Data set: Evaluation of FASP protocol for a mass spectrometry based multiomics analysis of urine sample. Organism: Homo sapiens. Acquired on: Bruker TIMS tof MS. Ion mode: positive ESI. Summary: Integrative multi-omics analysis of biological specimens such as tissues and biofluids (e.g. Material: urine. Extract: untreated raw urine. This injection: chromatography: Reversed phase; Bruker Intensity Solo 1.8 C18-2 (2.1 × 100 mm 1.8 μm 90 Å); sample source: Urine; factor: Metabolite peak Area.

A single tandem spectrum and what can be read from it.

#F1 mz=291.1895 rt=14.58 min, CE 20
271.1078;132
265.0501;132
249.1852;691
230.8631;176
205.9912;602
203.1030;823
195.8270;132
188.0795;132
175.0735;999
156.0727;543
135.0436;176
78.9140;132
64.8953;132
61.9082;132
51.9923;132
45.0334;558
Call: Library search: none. Formula: undetermined. Low-mass fragments fit 45.0334 C2H5O+.
